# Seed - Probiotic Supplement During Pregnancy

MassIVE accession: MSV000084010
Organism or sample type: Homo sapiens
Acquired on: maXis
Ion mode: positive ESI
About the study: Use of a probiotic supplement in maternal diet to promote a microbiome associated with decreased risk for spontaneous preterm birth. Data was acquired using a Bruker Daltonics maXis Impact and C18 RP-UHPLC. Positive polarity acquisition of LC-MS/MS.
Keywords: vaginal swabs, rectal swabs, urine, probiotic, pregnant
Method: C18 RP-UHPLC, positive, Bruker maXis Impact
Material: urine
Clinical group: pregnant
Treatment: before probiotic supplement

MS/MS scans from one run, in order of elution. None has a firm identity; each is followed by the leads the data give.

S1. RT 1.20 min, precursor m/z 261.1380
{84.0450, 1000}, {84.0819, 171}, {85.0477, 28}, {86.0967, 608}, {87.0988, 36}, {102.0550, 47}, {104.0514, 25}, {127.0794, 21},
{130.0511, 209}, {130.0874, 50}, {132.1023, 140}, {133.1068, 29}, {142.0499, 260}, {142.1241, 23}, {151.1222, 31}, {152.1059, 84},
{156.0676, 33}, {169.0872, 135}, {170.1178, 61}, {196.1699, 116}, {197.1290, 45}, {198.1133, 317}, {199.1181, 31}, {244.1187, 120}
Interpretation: Low-mass fragments fit 86.0967 C5H12N+, 84.0819 C5H10N+, 84.0450 C4H6NO+. No confident formula. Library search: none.

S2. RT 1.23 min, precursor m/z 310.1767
{84.0817, 89} C5H10N+, {85.0296, 139} C4H5O2+, {103.0409, 26}, {114.0559, 21}, {121.0765, 458} C7H9N2+, {122.0818, 24}, {125.0483, 61}, {126.0892, 22},
{130.0885, 33}, {136.0805, 26}, {140.0726, 90}, {141.0149, 19}, {144.1017, 29}, {149.0716, 1000} C8H9N2O+, {150.0747, 87}, {151.0758, 20},
{154.0875, 31}, {162.0241, 23}, {162.1137, 131} C7H16NO3+, {167.0815, 249} C8H11N2O2+, {178.0171, 21}, {180.0933, 29}, {181.0996, 47}, {207.1183, 25},
{251.1020, 94}, {252.1088, 22}, {267.1706, 24}, {269.1494, 24}, {310.1785, 107} precursor
Interpretation: Likely formula C15H23N3O4 ([M+H]+, ion C15H24N3O4+). Estimated probability 0.84.

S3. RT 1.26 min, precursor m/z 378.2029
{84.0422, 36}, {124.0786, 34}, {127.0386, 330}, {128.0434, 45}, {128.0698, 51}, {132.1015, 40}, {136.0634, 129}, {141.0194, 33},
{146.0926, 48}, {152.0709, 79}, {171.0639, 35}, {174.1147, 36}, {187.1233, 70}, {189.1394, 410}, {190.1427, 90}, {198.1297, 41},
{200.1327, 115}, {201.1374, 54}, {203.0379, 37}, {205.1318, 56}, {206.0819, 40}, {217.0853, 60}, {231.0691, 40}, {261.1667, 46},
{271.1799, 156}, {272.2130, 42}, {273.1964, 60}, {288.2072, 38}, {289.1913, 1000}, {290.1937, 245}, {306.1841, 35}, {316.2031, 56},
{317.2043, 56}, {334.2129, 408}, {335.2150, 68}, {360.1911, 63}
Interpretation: Precursor loses CO2 to 334.2129. Ranked ion formulas (unconfirmed): C19H28N3O5+ 0.74. Top candidate: [M+H]+ of C19H27N3O5. Under C19H28N3O5+: assigned ions: 334.2129 C18H28N3O3+, 316.2031 C18H26N3O2+, 289.1913 C17H25N2O2+, 273.1964 C17H25N2O+, 272.2130 C17H26N3+, 189.1394 C12H17N2+, 187.1233 C12H15N2+, 152.0709 C8H10NO2+, 146.0926 C5H12N3O2+, 127.0386 C6H7O3+. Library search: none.

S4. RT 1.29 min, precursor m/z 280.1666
{84.0815, 395} C5H10N+, {86.0969, 77} C5H12N+, {107.0543, 66}, {108.0713, 58}, {109.0763, 397} C6H9N2+, {120.0810, 332} C8H10N+, {121.0754, 151}, {130.0848, 94},
{136.0772, 61} C8H10NO+, {136.0984, 64}, {149.1054, 87}, {163.1243, 64} C10H15N2+, {165.0998, 56}, {166.0875, 168} C9H12NO2+, {168.0217, 104}, {169.0854, 179} C7H11N3O2+•,
{175.1227, 445} C11H15N2+, {176.1265, 82}, {177.1396, 109} C11H17N2+, {185.1087, 121} C12H13N2+ loss of C2H9NO3, {186.1118, 157}, {190.1027, 94}, {192.1502, 117} C11H18N3+ loss of C3H4O3, {193.1349, 1000} C11H17N2O+ loss of C3H5NO2,
{194.1364, 151}, {194.1622, 101}, {220.0954, 64}, {231.1115, 97}, {232.1172, 221}, {235.1056, 72}, {236.1763, 342} C13H22N3O+ loss of CO2, {238.1547, 517},
{239.1629, 87}, {277.1206, 57}, {278.1204, 135}, {280.1672, 933} precursor
Interpretation: Likely formula C14H21N3O3 ([M+H]+, ion C14H22N3O3+). Estimated probability 0.81.

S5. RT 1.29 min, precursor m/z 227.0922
{70.0645, 73}, {86.0962, 85}, {95.0486, 45} C6H7O+, {97.0384, 98}, {98.0204, 51}, {103.0551, 67} C8H7+, {108.0209, 132} C6H4O2+•, {112.0745, 52},
{113.1055, 94}, {115.0499, 130}, {123.0440, 60} C7H7O2+, {125.0607, 53} C7H9O2+, {132.0671, 49}, {138.0937, 63}, {140.0487, 55}, {141.0535, 47},
{151.0396, 1000} C8H7O3+ loss of C3H8O2, {152.0425, 179}, {153.0567, 58}, {155.1193, 200}, {156.1219, 48}, {161.1069, 329}, {181.0504, 321} C9H9O4+ loss of C2H6O, {181.0837, 44},
{183.1151, 67}, {207.1145, 53}, {208.1128, 53}
Interpretation: Likely formula C11H14O5 ([M+H]+, ion C11H15O5+). Estimated probability 0.79.

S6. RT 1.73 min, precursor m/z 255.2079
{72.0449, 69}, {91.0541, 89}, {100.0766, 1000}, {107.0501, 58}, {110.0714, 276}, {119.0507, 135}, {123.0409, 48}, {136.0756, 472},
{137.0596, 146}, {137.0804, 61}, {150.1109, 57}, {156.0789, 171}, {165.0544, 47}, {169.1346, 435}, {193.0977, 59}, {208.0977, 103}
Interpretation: Ranked ion formulas (unconfirmed): C14H27N2O2+ 0.64. Under C14H27N2O2+: fragment formulas: 169.1346 C9H17N2O+, 137.0596 C8H9O2+, 136.0756 C8H10NO+, 107.0501 C7H7O+, 100.0766 C5H10NO+, 91.0541 C7H7+, 72.0449 C3H6NO+. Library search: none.

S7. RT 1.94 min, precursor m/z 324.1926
{70.0289, 13}, {85.0292, 242} C4H5O2+, {120.0824, 37}, {130.0508, 11}, {135.0924, 850} C8H11N2+, {136.0952, 68}, {137.0605, 26}, {138.0906, 16},
{144.1033, 77} C7H14NO2+, {145.1053, 15}, {146.0592, 12}, {146.0963, 11}, {157.0506, 29}, {162.1129, 58} C7H16NO3+, {163.0108, 17}, {163.0871, 1000} C9H11N2O+,
{164.0159, 18}, {164.0900, 111}, {165.0953, 12}, {172.0785, 21}, {181.0193, 11}, {181.0977, 174} C9H13N2O2+, {182.1012, 20}, {189.1020, 65},
{190.1077, 16}, {195.1130, 71} C10H15N2O2+, {196.1152, 13}, {201.0038, 13}, {217.0983, 30}, {221.1288, 17}, {245.0933, 27}, {265.1189, 186} C13H17N2O4+ loss of C3H9N,
{266.1251, 29}, {324.1926, 83} precursor
Interpretation: Ion formula probably C16H26N3O4+. Estimated probability 0.51.

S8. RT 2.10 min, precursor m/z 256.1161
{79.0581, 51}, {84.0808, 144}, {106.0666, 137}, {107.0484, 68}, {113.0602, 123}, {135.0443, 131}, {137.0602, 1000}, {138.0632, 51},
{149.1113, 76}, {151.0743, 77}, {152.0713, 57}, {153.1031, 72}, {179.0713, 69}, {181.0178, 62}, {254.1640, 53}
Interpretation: Low-mass fragments fit 153.1031 C8H13N2O+, 113.0602 C6H9O2+, 84.0808 C5H10N+. Ranked ion formulas (unconfirmed): C10H19NNaO5+ 0.10. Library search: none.

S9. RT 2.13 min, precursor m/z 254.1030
{84.0813, 140} C5H10N+, {106.0654, 30}, {121.0724, 27}, {122.0369, 68}, {124.0750, 23}, {132.0808, 30}, {133.0762, 38}, {134.0869, 64},
{135.0437, 85} C8H7O2+, {137.0598, 1000} C8H9O2+, {137.1080, 25}, {138.0634, 55}, {147.0920, 34}, {149.1087, 37}, {151.0758, 28}, {151.1225, 82},
{164.0483, 36}, {165.0571, 25}, {167.1186, 36}, {169.1333, 74}, {175.1230, 544}, {176.1256, 69}, {179.0690, 93}, {193.1355, 80},
{194.1358, 24}, {217.1443, 41}, {252.1830, 25}
Interpretation: Likely formula C12H15NO5 ([M+H]+, ion C12H16NO5+). Estimated probability 0.70.
Chance of each structure for C12H15NO5 [M+H]+: 7% Dihydroferuloylglycine, COc1cc(CCC(=O)OC(=O)CN)ccc1O; 4% 2-[3-(4-hydroxy-3-methoxyphenyl)propanoylamino]acetic acid, COc1cc(CCC(=O)NCC(=O)O)ccc1O (in silico); 89% something else

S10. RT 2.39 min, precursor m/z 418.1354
{85.0286, 10}, {113.0229, 34}, {119.0491, 45} C8H7O+, {141.0210, 26}, {147.0449, 76} C9H7O2+, {148.0491, 10}, {159.0292, 17}, {164.0504, 11},
{175.0392, 346} C10H7O3+, {176.0427, 34}, {179.0711, 13}, {181.0878, 17}, {184.0386, 10}, {191.1105, 11}, {192.0452, 51}, {193.0494, 69} C10H9O4+,
{207.0661, 1000} C11H11O4+, {208.0698, 109}, {210.0532, 46}, {225.0764, 139} C11H13O5+, {226.0822, 15}
Interpretation: Tentatively Sinapic acid glucuronide, COc1cc(C=CC(=O)O)cc(OC)c1OC1OC(C(=O)O)C(O)C(O)C1O or a related isomer (C17H20O11, [M+NH4]+). Class: Organooxygen compounds. Estimated probability 0.52.
Chance of each structure for C17H20O11 [M+NH4]+: 11% Sinapic acid glucuronide, COc1cc(C=CC(=O)O)cc(OC)c1OC1OC(C(=O)O)C(O)C(O)C1O; 89% something else

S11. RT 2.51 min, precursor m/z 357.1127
{109.0657, 68} C7H9O+, {121.0658, 312} C8H9O+, {130.0503, 61} C5H8NO3+, {138.0906, 156}, {147.0729, 38}, {151.0227, 33}, {155.0166, 225} C7H7O2S+, {157.0152, 32},
{158.0591, 34}, {163.0362, 48} C4H7N2O5+, {165.0919, 37}, {167.0166, 383} C8H7O2S+, {168.0212, 39}, {169.0319, 32}, {175.0196, 73}, {180.1035, 112} C10H14NO2+,
{181.0492, 47}, {184.0413, 46}, {192.0500, 98}, {193.0331, 1000} C10H9O2S+, {194.0351, 141}, {194.0880, 32}, {195.0207, 38}, {210.0232, 72} C9H8NO3S+,
{210.0577, 154}, {210.1159, 79}, {211.1135, 36}, {221.0369, 32}, {226.0558, 107} C13H10N2S+•, {234.0551, 32}, {238.0172, 459} C10H8NO4S+, {239.0231, 73},
{252.0688, 158} C12H14NO3S+, {280.0641, 46} C13H14NO4S+ loss of C2H7NO2, {298.0749, 33}, {315.0958, 43}
Interpretation: Ion formula probably C15H21N2O6S+. Estimated probability 0.57.

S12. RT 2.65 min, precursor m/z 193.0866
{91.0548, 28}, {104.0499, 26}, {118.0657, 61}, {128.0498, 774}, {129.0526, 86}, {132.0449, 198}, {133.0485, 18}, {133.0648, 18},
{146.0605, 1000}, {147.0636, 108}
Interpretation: Ion formula probably C11H13O3+. This spectrum alone may not be enough to confirm it. Some main peaks are unassigned, so the spectrum may be mixed.

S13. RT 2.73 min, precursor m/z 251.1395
{89.0390, 120} C7H5+, {106.0418, 26}, {117.0341, 492} C8H5O+, {118.0373, 42}, {134.0367, 64}, {135.0436, 12}, {145.0288, 1000}, {146.0319, 102},
{148.1122, 24}, {149.0602, 308} C9H9O2+, {150.0641, 26}, {177.0553, 593} C10H9O3+ loss of C3H10N2, {178.0586, 52}
Interpretation: Composition C13H19N2O3+; not identified further. Class: Cinnamic acids and derivatives. Estimated probability 0.96.

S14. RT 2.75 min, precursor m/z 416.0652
{85.0289, 32}, {113.0241, 64} C5H5O3+, {131.0362, 11}, {141.0184, 54} C6H5O4+, {159.0296, 22}, {166.0337, 14}, {176.0179, 17}, {194.0278, 307} C9H8NO2S+,
{195.0305, 38}, {196.0249, 12}, {198.0238, 27}, {206.0450, 10}, {207.0664, 32}, {222.0224, 52} C10H8NO3S+, {240.0331, 1000} C10H10NO4S+, {241.0359, 119},
{242.0303, 57} C9H8NO7+
Interpretation: Likely formula C16H17NO10S ([M+H]+, ion C16H18NO10S+). Estimated probability 0.88.

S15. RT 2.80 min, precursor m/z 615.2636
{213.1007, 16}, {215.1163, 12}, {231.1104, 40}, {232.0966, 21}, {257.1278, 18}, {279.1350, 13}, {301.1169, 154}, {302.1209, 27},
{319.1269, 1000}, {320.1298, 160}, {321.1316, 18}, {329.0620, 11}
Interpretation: Likely formula C14H20N2O5 ([2M+Na]+, ion C28H40N4NaO10+). This ion alone may not settle the call. Estimated probability 0.76.
